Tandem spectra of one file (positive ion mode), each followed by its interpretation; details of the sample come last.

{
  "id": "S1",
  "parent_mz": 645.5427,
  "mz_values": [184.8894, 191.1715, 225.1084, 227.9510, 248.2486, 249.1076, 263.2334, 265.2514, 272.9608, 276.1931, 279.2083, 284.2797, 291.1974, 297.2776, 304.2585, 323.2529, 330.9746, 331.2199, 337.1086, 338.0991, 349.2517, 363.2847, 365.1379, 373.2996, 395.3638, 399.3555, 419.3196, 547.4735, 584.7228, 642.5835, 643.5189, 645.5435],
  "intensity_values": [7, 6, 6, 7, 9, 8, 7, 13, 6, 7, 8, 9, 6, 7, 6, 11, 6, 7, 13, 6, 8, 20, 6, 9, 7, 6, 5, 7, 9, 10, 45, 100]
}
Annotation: Best ion formula, uncertain: C41H73O5+. Eluted at 13.1 min.

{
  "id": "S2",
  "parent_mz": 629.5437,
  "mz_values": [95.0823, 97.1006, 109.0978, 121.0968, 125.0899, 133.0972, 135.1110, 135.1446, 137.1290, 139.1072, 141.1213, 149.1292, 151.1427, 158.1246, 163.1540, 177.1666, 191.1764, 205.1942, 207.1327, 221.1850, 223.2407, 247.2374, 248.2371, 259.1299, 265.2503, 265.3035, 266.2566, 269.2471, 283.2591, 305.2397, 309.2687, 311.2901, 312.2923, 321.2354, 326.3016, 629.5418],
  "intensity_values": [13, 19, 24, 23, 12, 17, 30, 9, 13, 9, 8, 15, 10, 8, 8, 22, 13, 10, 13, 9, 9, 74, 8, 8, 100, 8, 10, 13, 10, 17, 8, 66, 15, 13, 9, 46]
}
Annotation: Fragments with one fitting formula: 163.1540 C6H19N4O+, 121.0968 C4H13N2O2+, 97.1006 C7H13+. No formula scored well. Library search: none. Eluted at 12.8 min.

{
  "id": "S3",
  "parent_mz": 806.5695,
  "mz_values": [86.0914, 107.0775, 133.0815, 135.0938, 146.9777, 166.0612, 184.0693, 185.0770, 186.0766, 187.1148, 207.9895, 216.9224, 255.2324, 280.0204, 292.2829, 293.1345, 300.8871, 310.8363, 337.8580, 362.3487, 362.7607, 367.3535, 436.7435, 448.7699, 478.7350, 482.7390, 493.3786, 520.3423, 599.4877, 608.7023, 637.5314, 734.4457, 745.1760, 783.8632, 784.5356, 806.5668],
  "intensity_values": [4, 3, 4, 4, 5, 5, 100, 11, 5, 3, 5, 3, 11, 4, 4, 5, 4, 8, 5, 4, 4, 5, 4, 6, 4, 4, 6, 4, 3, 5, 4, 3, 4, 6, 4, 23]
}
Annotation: Best ion formula, uncertain: C46H81NO8P+. Eluted at 13.2 min.

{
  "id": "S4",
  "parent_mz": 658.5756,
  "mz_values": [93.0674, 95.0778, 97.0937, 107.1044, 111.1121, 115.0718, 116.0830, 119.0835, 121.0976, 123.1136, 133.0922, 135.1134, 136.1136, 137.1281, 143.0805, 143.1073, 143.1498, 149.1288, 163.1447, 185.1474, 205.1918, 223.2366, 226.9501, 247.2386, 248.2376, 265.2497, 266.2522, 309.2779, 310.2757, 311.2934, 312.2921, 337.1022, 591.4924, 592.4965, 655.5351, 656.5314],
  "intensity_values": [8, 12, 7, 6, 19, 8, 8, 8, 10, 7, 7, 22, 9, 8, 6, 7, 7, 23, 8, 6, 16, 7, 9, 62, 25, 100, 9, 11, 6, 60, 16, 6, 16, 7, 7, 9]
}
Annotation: Best ion formula, uncertain: C42H76NO4+. Much of the strong signal is not assigned to this ion. Eluted at 12.8 min.

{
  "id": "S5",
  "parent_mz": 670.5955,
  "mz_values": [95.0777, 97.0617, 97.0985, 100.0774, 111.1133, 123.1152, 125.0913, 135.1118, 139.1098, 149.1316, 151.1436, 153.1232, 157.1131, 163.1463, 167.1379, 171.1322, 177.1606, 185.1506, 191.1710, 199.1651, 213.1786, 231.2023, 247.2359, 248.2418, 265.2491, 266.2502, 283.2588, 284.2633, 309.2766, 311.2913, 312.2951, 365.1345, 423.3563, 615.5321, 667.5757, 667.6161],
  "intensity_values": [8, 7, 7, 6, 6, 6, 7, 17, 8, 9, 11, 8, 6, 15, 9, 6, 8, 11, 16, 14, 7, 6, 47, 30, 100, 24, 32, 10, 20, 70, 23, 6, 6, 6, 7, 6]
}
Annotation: Best ion formula, uncertain: C40H80NO6+. Much of the strong signal is not assigned to this ion. Eluted at 13.1 min.

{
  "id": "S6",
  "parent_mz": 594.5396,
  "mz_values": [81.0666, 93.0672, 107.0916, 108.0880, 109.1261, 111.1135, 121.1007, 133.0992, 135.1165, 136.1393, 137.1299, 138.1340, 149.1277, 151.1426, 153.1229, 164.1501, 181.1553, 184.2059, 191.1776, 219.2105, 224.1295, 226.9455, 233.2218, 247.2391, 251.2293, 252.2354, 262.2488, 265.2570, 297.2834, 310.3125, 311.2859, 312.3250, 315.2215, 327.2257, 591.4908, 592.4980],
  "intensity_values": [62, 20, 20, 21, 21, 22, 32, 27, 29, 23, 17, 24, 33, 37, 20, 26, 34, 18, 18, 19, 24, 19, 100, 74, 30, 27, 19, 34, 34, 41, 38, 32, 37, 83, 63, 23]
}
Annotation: Fragments with one fitting formula: 149.1277 C6H17N2O2+, 135.1165 C10H15+, 121.1007 C9H13+. No formula scored well. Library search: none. Eluted at 12.7 min.

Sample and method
Species: Homo sapiens
Instrument: maXis
Study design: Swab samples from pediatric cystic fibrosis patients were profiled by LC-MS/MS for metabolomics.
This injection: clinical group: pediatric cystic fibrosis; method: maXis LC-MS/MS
Dataset: Pediatric CF samples
